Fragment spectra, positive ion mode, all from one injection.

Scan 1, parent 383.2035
over 25% | 383.204 [C18H32NaO7+ (precursor)]
up to 25% | 81.071 [C6H9+]	103.076 [C5H11O2+]	327.142 [C14H24NaO7+ (C4H8 lost)]	59.061	95.086 [C7H11+]	281.137	267.121 [C12H20NaO5+]	157.101 [C12H13+]	83.086 [C6H11+]	87.044 [C4H7O2+]	107.050 [C7H7O+]	175.132 [C9H19O3+]	93.070 [C7H9+]	80.948	91.934	109.102 [C8H13+]	247.242
Annotation: [M+Na]+ of C18H32O7, probably Tributyl citrate, CCCCOC(=O)CC(O)(CC(=O)OCCCC)C(=O)OCCCC. RT = 14.2 min.
Chance of each structure for C18H32O7 [M+Na]+: Tributyl citrate, CCCCOC(=O)CC(O)(CC(=O)OCCCC)C(=O)OCCCC: 77%; something else: 23%

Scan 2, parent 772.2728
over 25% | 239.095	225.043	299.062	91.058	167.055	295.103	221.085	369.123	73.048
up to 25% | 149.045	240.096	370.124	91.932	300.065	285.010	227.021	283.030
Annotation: Reads as siloxane background ion. RT = 14.3 min

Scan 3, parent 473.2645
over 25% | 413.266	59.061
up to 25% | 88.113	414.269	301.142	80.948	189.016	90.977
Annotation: Formula candidates: C26H37N2O6+ 0.18. Low-mass fragments fit 88.113 C5H14N+, 59.061 C2H7N2+. RT = 14.5 min

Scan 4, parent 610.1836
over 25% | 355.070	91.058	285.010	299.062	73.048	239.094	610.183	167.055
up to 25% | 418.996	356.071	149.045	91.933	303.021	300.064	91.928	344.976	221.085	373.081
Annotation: Reads as siloxane background ion. RT = 14.6 min

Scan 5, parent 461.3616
over 25% | 59.061	85.102 [C6H13+]	71.086 [C5H11+]	149.023 [C8H5O3+]	57.071 [C4H9+]	102.128
up to 25% | 91.058	359.028	429.089	91.933	73.048	99.117 [C7H15+]	334.079	104.994	90.977	71.035
Annotation: Likely formula C29H48O4 ([M+H]+, ion C29H49O4+). This scan alone may not settle the call. RT = 14.6 min

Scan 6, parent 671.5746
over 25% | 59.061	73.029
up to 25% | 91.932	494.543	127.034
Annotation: Ion formula probably C42H80KO3+. This ion alone may not settle the call. Much of the strong signal is not assigned to this ion. RT = 14.8 min

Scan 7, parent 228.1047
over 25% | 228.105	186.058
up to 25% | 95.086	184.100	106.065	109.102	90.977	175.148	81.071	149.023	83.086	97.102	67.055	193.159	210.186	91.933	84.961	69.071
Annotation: Mass differences fit C3H6 to 186.058. Low-mass fragments fit 109.102 C8H13+, 106.065 C7H8N+, 97.102 C7H13+, 95.086 C7H11+, 83.086 C6H11+, 81.071 C6H9+, 69.071 C5H9+, 67.055 C5H7+. RT = 14.8 min

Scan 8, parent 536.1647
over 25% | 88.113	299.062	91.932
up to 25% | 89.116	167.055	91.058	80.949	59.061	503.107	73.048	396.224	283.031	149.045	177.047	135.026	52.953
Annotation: Reads as siloxane background ion. RT = 14.9 min

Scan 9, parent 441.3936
over 25% | 59.061	129.055 [C6H9O3+]	71.086 [C5H11+]	57.071 [C4H9+]	147.065 [C6H11O4+]	101.060 [C5H9O2+]	91.931
up to 25% | 111.044 [C6H7O2+]	85.102 [C6H13+]	241.180 [C14H25O3+]	88.113	83.050 [C5H7O+]	383.202	191.107	254.119	128.869	87.943	80.949
Annotation: Likely formula C27H52O4 ([M+H]+, ion C27H53O4+). RT = 14.9 min.
Chance of each structure for C27H52O4 [M+H]+: CCCCCCCCCCCCCOC(=O)CCCCC(=O)OCCCCCCCC (in silico): 14%; something else: 86%

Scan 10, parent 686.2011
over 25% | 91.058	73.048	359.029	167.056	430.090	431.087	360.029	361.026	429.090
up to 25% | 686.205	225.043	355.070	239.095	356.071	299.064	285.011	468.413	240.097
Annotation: Reads as siloxane background ion. RT = 14.9 min

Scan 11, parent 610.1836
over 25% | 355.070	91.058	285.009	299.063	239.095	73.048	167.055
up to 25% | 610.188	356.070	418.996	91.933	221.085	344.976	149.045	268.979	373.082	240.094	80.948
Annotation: Reads as siloxane background ion. RT = 15.2 min

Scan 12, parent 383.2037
over 25% | 383.204 [C18H32NaO7+ (precursor)]
up to 25% | 81.071 [C6H9+]	103.076 [C5H11O2+]	327.143 [C14H24NaO7+ (C4H8 lost)]	59.061	267.121 [C12H20NaO5+]	95.086 [C7H11+]	87.045 [C4H7O2+]	91.934	59.050 [C3H7O+]	80.949	91.929	157.102 [C12H13+]	109.102 [C8H13+]	107.050 [C7H7O+]	83.087 [C6H11+]	97.102 [C7H13+]	88.112
Annotation: [M+Na]+ of C18H32O7, probably Tributyl citrate, CCCCOC(=O)CC(O)(CC(=O)OCCCC)C(=O)OCCCC. This scan alone may not settle the call. RT = 15.4 min.
Chance of each structure for C18H32O7 [M+Na]+: Tributyl citrate, CCCCOC(=O)CC(O)(CC(=O)OCCCC)C(=O)OCCCC: 74%; something else: 26%

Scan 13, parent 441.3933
over 25% | 59.061	71.086 [C5H11+]	129.055 [C6H9O3+]	101.060 [C5H9O2+]	57.071 [C4H9+]	111.044 [C6H7O2+]	91.930	85.102 [C6H13+]
up to 25% | 147.065 [C6H11O4+]	88.113	311.259 [C19H35O3+]	80.949	241.180 [C14H25O3+]	83.050 [C5H7O+]	90.977	176.065	294.248	306.699
Annotation: Likely formula C27H52O4 ([M+H]+, ion C27H53O4+). RT = 15.5 min.
Chance of each structure for C27H52O4 [M+H]+: CCCCCCCCCCCCCOC(=O)CCCCC(=O)OCCCCCCCC (in silico): 14%; something else: 86%

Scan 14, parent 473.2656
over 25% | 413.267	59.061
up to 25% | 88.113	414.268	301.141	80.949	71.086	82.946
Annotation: Formula candidates: C26H37N2O6+ 0.13. Low-mass fragments fit 88.113 C5H14N+, 59.061 C2H7N2+. RT = 15.6 min

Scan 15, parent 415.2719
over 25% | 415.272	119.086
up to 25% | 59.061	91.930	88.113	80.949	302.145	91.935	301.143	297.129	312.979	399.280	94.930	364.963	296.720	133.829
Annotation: Formula candidates: C28H35N2O+ 0.15. Low-mass fragments fit 119.086 C9H11+, 88.113 C5H14N+, 59.061 C2H7N2+. RT = 15.7 min

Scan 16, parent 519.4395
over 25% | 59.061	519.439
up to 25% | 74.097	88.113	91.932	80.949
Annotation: The ion is C31H60NaO4+. This ion alone may not settle the call. Much of the strong signal is not assigned to this ion. RT = 15.7 min

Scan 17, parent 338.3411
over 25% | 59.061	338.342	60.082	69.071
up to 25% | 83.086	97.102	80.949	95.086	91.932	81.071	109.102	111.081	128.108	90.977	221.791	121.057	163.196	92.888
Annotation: Low-mass fragments fit 109.102 C8H13+, 97.102 C7H13+, 95.086 C7H11+, 83.086 C6H11+, 81.071 C6H9+, 69.071 C5H9+, 60.082 C3H10N+, 59.061 C2H7N2+. RT = 15.9 min

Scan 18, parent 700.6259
over 25% | 143.016 [C6H7O2S+]	55.019 [C3H3O+]	89.006 [C3H5OS+]	413.309	115.022 [C5H7OS+]
up to 25% | 91.933	73.029 [C3H5O2+]	161.027 [C6H9O3S+]	59.050 [C3H7O+]	683.602 [C42H83O4S+ (NH3 lost)]	71.086 [C5H11+]	414.313
Annotation: Ion formula probably C42H86NO4S+. RT = 16.0 min.
Chance of each structure for C42H82O4S [M+NH4]+: CC(C)CCCCCCCCCCCCCCCOC(=O)CCSCCC(=O)OCCCCCCCCCCCCCCCC(C)C: 20%; octadecyl 3-(3-octadecoxy-3-oxopropyl)sulfanylpropanoate, CCCCCCCCCCCCCCCCCCOC(=O)CCSCCC(=O)OCCCCCCCCCCCCCCCCCC: 11%; CCCCCCCCC(CCCCCCCC)COC(=O)CCSCCC(=O)OCC(CCCCCCCC)CCCCCCCC: 7%; something else: 62%

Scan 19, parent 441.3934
over 25% | 59.061	71.086 [C5H11+]	101.060 [C5H9O2+]	147.065 [C6H11O4+]	57.071 [C4H9+]	111.045 [C6H7O2+]	129.055 [C6H9O3+]
up to 25% | 85.102 [C6H13+]	88.113	91.933	383.205	90.977	55.055 [C4H7+]	311.262	80.948	162.833	83.050 [C5H7O+]	140.829
Annotation: Likely formula C27H52O4 ([M+H]+, ion C27H53O4+). Likely class: Fatty Acyls. RT = 16.0 min.
Chance of each structure for C27H52O4 [M+H]+: CCCCCCCCCCCCCOC(=O)CCCCC(=O)OCCCCCCCC (in silico): 14%; something else: 86%

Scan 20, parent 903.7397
over 25% | 903.742 [C57H100NaO6+ (precursor)]
up to 25% | 91.930	95.086 [C7H11+]	81.071 [C6H9+]	67.055 [C5H7+]	135.117 [C10H15+]	69.071 [C5H9+]	623.500	621.494 [C41H65O4+]	79.055 [C6H7+]	83.086 [C6H11+]	705.844	308.125	331.788	640.110	328.876	449.346 [C31H45O2+]	321.049
Annotation: Ion formula probably C57H100NaO6+. This scan alone may not settle the call. RT = 16.2 min

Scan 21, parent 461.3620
over 25% | 59.061	85.102 [C6H13+]	71.086 [C5H11+]	102.128	149.024 [C8H5O3+]	57.071 [C4H9+]
up to 25% | 91.932	167.055	91.058	88.113	359.030	429.087	418.256	164.065	358.743	112.105
Annotation: Likely formula C29H48O4 ([M+H]+, ion C29H49O4+). This scan alone may not settle the call. RT = 16.3 min

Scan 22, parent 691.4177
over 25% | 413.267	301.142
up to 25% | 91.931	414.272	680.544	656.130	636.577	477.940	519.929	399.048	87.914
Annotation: Likely formula C40H60O8 ([M+Na]+, ion C40H60NaO8+). This scan alone may not settle the call. RT = 16.3 min.
Chance of each structure for C40H60O8 [M+Na]+: CCC(C)C(=O)c1c(O)c(CC=C(C)C)c(O)c(C(CCCCC(C)C)c2c(O)c(CC=C(C)C)c(O)c(C(O)C(C)CC)c2O)c1O (in silico): 12%; something else: 88%

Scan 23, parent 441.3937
over 25% | 59.061	129.055 [C6H9O3+]	101.060 [C5H9O2+]	71.086 [C5H11+]	111.045 [C6H7O2+]	91.931	147.065 [C6H11O4+]	57.071 [C4H9+]
up to 25% | 85.102 [C6H13+]	88.113	287.116	80.949	311.255	87.045 [C4H7O2+]	62.983	55.055 [C4H7+]	355.388	282.937
Annotation: Likely formula C27H52O4 ([M+H]+, ion C27H53O4+). RT = 16.3 min.
Chance of each structure for C27H52O4 [M+H]+: CCCCCCCCCCCCCOC(=O)CCCCC(=O)OCCCCCCCC (in silico): 14%; something else: 86%

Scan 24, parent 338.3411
over 25% | 59.061	338.341 [C22H44NO+ (precursor)]	60.082 [C3H10N+]	69.071 [C5H9+]	83.086 [C6H11+]
up to 25% | 91.932	57.071 [C4H9+]	95.086 [C7H11+]	103.076	81.071 [C6H9+]	80.949	97.101 [C7H13+]	111.081 [C7H11O+]	104.993	321.314 [C22H41O+ (NH3 lost)]	60.064	153.890	196.143
Annotation: Likely formula C22H43NO ([M+H]+, ion C22H44NO+). RT = 16.4 min

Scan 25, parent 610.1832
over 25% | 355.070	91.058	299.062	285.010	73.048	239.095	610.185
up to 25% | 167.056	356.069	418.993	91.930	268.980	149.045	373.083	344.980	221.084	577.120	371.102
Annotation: Reads as siloxane background ion. RT = 16.5 min

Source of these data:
Organism: Homo sapiens
Instrument: Q-Exactive
Preparation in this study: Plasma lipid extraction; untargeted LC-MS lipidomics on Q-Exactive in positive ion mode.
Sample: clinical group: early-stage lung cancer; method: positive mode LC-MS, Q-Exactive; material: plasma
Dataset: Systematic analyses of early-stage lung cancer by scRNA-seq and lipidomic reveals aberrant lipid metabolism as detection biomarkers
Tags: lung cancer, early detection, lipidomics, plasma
